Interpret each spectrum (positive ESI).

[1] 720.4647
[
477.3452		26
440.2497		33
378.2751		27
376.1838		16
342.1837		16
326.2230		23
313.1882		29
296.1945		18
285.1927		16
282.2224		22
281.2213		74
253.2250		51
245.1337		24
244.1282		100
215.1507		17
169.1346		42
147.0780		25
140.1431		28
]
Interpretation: Fragments with one fitting formula: 140.1431 C9H18N+. RT 6.1 min.

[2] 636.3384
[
493.2776		4 C28H37N4O4+ (C6H9NO3 lost)
377.1886		5
376.1855		26
358.2102		9
280.1352		4
279.1329		18
262.1625		3
262.1256		11
261.1588		17
261.1227		55
234.1682		3
234.1311		19
233.1634		18
233.1279		100
183.1481		3
136.0760		11 C8H10NO+
120.0811		13 C8H10N+
116.0715		14 C5H10NO2+
]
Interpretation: Ion C34H46N5O7+, likely [M+H]+ of C34H45N5O7; structure open. A better scan would help confirm this. RT 4.7 min.
Possible structures for C34H45N5O7 [M+H]+ (probability): 0.06 CCC(C)C(NC(=O)C(N)Cc1ccccc1)C(=O)N1CCCC1C(=O)NC(Cc1ccc(O)cc1)C(=O)N1CCCC1C(=O)O (in silico); 0.04 CC(C)CC(NC(=O)C(N)Cc1ccccc1)C(=O)N1CCCC1C(=O)NC(Cc1ccc(O)cc1)C(=O)N1CCCC1C(=O)O (in silico); 0.90 none of these

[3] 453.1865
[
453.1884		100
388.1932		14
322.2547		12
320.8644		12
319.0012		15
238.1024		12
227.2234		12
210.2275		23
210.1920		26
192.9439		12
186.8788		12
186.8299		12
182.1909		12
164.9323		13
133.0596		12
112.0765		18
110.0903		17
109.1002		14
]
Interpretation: Tentative composition C24H30NaO7+. This ion alone may not settle the call. Much of the strong signal is not assigned to this ion. RT 6.9 min.

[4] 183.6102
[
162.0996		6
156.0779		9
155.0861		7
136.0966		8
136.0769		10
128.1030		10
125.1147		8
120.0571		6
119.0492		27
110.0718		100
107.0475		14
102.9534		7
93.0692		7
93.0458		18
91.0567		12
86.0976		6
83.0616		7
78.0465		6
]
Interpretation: Not annotated. RT 0.6 min.

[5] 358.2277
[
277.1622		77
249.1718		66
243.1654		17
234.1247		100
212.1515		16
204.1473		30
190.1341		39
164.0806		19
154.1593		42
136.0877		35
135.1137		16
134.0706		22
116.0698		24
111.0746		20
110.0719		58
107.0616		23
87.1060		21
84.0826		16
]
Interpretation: Fragments with one fitting formula: 154.1593 C10H20N+, 116.0698 C5H10NO2+, 84.0826 C5H10N+. RT 5.2 min.

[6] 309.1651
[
256.1178		9 C12H18NO5+ (2 H2O + NH3 lost)
228.1212		11 C11H18NO4+ (CH7NO3 lost)
225.1230		13 C11H17N2O3+ (CH8O4 lost)
212.1265		19 C11H18NO3+ (CH7NO4 lost)
189.1225		10 C8H17N2O3+ (C4H8O4 lost)
180.1023		8 C10H14NO2+ (C2H11NO5 lost)
172.0970		9 C8H14NO3+ (C4H11NO4 lost)
147.1157		11 C11H15+ (CH10N2O7 lost)
130.0867		57 C6H12NO2+ (C6H13NO5 lost)
130.0503		17 C5H8NO3+ (C7H17NO4 lost)
129.0737		11
128.1062		11 C7H14NO+ (C5H11NO6 lost)
128.0712		40 C6H10NO2+ (C6H15NO5 lost)
126.0910		16 C7H12NO+ (C5H13NO6 lost)
126.0543		10 C6H8NO2+ (C6H17NO5 lost)
98.0626		9
85.0289		10 C4H5O2+
84.0824		100 C5H10N+
]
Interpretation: Tentatively fructosyl-lysine, NC(CCCCNCC(=O)C(O)C(O)C(O)CO)C(=O)O (C12H24N2O7, [M+H]+). Class: Carboxylic acids and derivatives. RT 0.2 min.
Possible structures for C12H24N2O7 [M+H]+ (probability): 0.58 fructosyl-lysine, NC(CCCCNCC(=O)C(O)C(O)C(O)CO)C(=O)O; 0.03 NC(CCCCNCC1(O)OCC(O)C(O)C1O)C(=O)O; 0.39 none of these

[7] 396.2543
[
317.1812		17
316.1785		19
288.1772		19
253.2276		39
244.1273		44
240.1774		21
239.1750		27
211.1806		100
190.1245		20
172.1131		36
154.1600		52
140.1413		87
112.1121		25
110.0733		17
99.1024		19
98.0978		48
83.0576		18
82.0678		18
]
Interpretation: Fragments with one fitting formula: 154.1600 C10H20N+, 112.1121 C7H14N+, 98.0978 C6H12N+. RT 5.5 min.

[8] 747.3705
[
469.2443		22
420.2490		9
392.2310		8
377.1937		8
376.1847		29
372.1872		8
279.1313		22 C9H19N4O6+
262.1233		9 C18H16NO+
261.1232		50
244.1300		17 C10H18N3O4+
234.1294		25
233.1275		100
229.1527		11
215.1371		9
211.1455		14 C11H19N2O2+
183.1506		9 C10H19N2O+
169.1322		11
116.0699		19 C5H10NO2+
]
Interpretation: Ion C39H51N6O9+, likely [M+H]+ of C39H50N6O9; structure open. A better scan would help confirm this. RT 5.4 min.

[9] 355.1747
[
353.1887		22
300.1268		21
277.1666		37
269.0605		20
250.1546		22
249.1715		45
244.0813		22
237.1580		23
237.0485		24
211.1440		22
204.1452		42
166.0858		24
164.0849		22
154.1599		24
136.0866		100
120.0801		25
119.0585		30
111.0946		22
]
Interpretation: Fragments with one fitting formula: 154.1599 C10H20N+. RT 5.0 min.

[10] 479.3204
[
421.1876		4
420.6794		7
366.2370		6 C19H32N3O4+ (C6H11NO lost)
267.2061		6
255.1685		4
240.2125		15
239.2120		37 C14H27N2O+
237.1954		11
221.1651		7 C13H21N2O+
214.1273		15
213.1230		100 C10H17N2O3+
213.0836		4
180.1772		5 C12H22N+
141.1457		9
140.1429		61 C9H18N+
127.0852		4
116.0713		11 C5H10NO2+
112.1123		4 C7H14N+
]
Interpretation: Ion C25H43N4O5+, likely [M+H]+ of C25H42N4O5; structure open. RT 5.4 min.

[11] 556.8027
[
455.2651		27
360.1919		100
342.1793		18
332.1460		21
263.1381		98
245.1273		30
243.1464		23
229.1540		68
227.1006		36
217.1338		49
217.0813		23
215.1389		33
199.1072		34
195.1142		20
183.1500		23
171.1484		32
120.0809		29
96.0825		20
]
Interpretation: Fragments with one fitting formula: 96.0825 C6H10N+. RT 4.9 min.

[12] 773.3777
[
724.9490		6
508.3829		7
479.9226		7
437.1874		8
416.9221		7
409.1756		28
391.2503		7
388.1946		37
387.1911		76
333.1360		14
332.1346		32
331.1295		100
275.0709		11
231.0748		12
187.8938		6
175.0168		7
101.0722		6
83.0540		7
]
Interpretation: The ion at 387.1911 would be the monomer if this is a proton-bound dimer. Fragments with one fitting formula: 101.0722 C4H9N2O+. RT 7.0 min.

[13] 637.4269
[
427.2862		8
425.2728		10
409.2761		11 C16H37N6O6+
381.2807		8
312.2211		8
310.2121		27
263.1416		8
233.1294		7 C13H17N2O2+
230.1584		15
229.1540		100 C11H21N2O3+
217.1317		7
215.1407		13 C10H19N2O3+
213.1589		28
211.1440		15 C11H19N2O2+
197.1297		27 C10H17N2O2+
185.1639		29
183.1499		14 C10H19N2O+
169.1332		43 C9H17N2O+
]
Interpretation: Ion C32H57N6O7+, likely [M+H]+ of C32H56N6O7; structure open. RT 5.0 min.

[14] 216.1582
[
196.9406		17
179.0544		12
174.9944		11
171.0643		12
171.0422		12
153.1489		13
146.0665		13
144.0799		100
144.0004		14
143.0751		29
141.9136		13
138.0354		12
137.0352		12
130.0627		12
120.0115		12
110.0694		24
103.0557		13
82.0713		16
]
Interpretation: No annotation. RT 1.3 min.

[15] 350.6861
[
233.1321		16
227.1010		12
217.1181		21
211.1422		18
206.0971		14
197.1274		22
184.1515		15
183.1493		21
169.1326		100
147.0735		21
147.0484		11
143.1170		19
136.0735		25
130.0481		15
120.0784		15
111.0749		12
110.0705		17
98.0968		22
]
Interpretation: Fragments with one fitting formula: 98.0968 C6H12N+. RT 4.0 min.

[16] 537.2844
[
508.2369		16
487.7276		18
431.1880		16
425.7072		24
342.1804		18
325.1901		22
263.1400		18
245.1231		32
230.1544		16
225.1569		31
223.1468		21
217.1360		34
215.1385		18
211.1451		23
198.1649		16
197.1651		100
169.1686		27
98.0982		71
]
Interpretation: Fragments with one fitting formula: 169.1686 C10H21N2+, 98.0982 C6H12N+. RT 5.6 min.

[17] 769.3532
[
769.3517		100 C39H50N6NaO9+ (precursor)
673.3004		7
672.2956		9
654.2820		3
626.2916		3
509.2366		4
473.2750		3
398.1655		5
367.2396		2
366.1807		2
360.1853		5
233.1281		3
230.1093		2
226.1185		2
211.1482		3
205.1208		2
147.0750		2
136.0759		3 C8H10NO+
]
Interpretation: Ion C39H50N6NaO9+, likely [M+Na]+ of C39H50N6O9; structure open. This ion alone may not settle the call. RT 5.4 min.

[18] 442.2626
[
264.1293		22 C8H18N5O5+ (C12H18O lost)
259.1049		15 C9H15N4O5+ (C11H21NO lost)
245.1302		12
244.1275		84
232.1154		21
231.1145		24
230.1133		100 C9H16N3O4+
227.0978		17 C5H15N4O6+
213.0859		58
188.0737		17
185.1637		20
173.1288		24 C8H17N2O2+
169.1337		12 C9H17N2O+
159.0925		13 C10H11N2+
147.0765		57 C5H11N2O3+
133.0596		14
130.0528		11
86.0978		15 C5H12N+
]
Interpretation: Ion C20H36N5O6+, likely [M+H]+ of C20H35N5O6; structure open. A better scan would help confirm this. RT 0.9 min.
Possible structures for C20H35N5O6 [M+H]+ (probability): 0.07 CCC(C)C(N)C(=O)NC(C(=O)N1CCCC1C(=O)NC(CC(N)=O)C(=O)O)C(C)C (in silico); 0.03 CC(C)CC(N)C(=O)NC(C(=O)N1CCCC1C(=O)NC(CC(N)=O)C(=O)O)C(C)C (in silico); 0.90 none of these

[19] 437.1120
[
396.1613		18
393.2860		15
331.1356		15
319.1037		45
296.0869		22
294.1687		18
293.1673		17 C19H21N2O+ (C2HNaO4S lost)
279.0780		22
278.0773		100
273.1011		21
261.0955		22
251.1162		19
244.0607		25
199.0749		94
182.1158		18
182.0224		18
171.0462		48
133.0872		15
]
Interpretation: Tentatively nafcillin, CCOc1ccc2ccccc2c1C(O)=NC1C(=O)N2C1SC(C)(C)C2C(=O)O (C21H22N2O5S, [M+Na]+). RT 6.3 min.
Possible structures for C21H22N2O5S [M+Na]+ (probability): 0.58 nafcillin, CCOc1ccc2ccccc2c1C(O)=NC1C(=O)N2C1SC(C)(C)C2C(=O)O; 0.42 none of these

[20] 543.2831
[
453.2091		14 C22H33N2O6S+ (C3H10N2O lost)
325.1514		14
315.1345		14
287.1409		36
239.1398		30 C12H19N2O3+
233.1244		15 C8H17N4O4+
230.1584		28
229.1538		100 C11H21N2O3+
212.1023		11 C9H14N3O3+
211.1392		14 C6H19N4O4+
211.1083		17 C10H15N2O3+
183.1511		19 C10H19N2O+
173.1237		14
167.0793		11
156.1021		32 C8H14NO2+
136.0770		16 C8H10NO+
120.0828		17
116.0717		17 C5H10NO2+
]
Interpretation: Tentative composition C25H43N4O7S+. A better scan would help confirm this. RT 5.3 min.

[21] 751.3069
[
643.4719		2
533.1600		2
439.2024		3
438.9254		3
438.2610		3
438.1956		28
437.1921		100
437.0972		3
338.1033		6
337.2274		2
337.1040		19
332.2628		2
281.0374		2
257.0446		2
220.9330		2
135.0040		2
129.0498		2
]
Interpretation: Ranked ion formulas (unconfirmed): C40H51N2O8S2+ (score 0.27, explains 84%). RT 7.2 min.

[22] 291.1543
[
203.0533		11
177.0264		13
175.1191		65
164.0284		7
158.0873		10
143.0363		14
140.0865		7
136.1106		8
135.0920		7 C8H11N2+ (C4H12O6 lost)
119.0891		20
118.0868		100 C5H12NO2+ (C7H11NO4 lost)
117.9602		8
117.0723		10
116.0705		19 C5H10NO2+ (C7H13NO4 lost)
114.0188		7 C4H4NO3+ (C8H19NO3 lost)
104.9917		18
100.0415		8 C4H6NO2+ (C8H17NO4 lost)
90.9735		7
]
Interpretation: Tentative composition C12H23N2O6+. This ion alone may not settle the call. RT 0.2 min.

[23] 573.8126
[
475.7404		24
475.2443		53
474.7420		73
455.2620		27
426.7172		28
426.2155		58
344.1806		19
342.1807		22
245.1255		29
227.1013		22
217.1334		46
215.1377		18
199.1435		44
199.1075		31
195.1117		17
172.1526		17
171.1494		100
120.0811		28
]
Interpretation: No confident match or formula. RT 5.2 min.

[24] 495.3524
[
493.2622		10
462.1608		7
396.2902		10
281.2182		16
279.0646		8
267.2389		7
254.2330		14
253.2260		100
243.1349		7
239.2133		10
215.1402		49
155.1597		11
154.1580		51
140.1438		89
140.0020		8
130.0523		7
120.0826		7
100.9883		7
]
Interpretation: Fragments with one fitting formula: 154.1580 C10H20N+, 140.1438 C9H18N+. RT 5.9 min.

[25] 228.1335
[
183.1131		26 C9H15N2O2+ (CH3NO lost)
176.1165		17
164.1060		22
143.0630		20
141.1016		100 C7H13N2O+ (C3H5NO2 lost)
118.0854		23 C5H12NO2+ (C5H6N2O lost)
116.0688		46
115.0763		17 C6H11O2+ (C4H7N3O lost)
113.1077		74 C6H13N2+ (C4H5NO3 lost)
113.0368		21 C4H5N2O2+ (C6H13NO lost)
110.0742		55
103.0523		26 C3H7N2O2+ (C7H11NO lost)
102.9675		16
98.9767		22
96.0816		44 C6H10N+ (C4H8N2O3 lost)
86.0980		62 C5H12N+ (C5H6N2O3 lost)
85.0414		33 C3H5N2O+ (C7H13NO2 lost)
84.0462		52 C4H6NO+ (C6H12N2O2 lost)
]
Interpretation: Ion C10H18N3O3+, likely [M+H]+ of C10H17N3O3; structure open. A better scan would help confirm this. RT 0.8 min.
Possible structures for C10H17N3O3 [M+H]+ (probability): 0.12 CC(C)CC1NC(=O)C(CC(N)=O)NC1=O; 0.12 Cordycedipeptide A, CCC(C)C1NC(=O)C(CC(N)=O)NC1=O; 0.76 none of these

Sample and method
Species: Staphylococcus aureus
Acquired on: maxis
Preparation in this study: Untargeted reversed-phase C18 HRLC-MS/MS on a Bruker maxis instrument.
Study design: Untargeted metabolomics of two growth media, cation-adjusted Mueller-Hinton broth and RPMI, each with or without Staphylococcus aureus. The design compares culture against medium-only controls in each medium.
This injection: medium: RPMI
Data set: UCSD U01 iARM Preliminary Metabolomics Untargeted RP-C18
Keywords: UCSD U01
Accession: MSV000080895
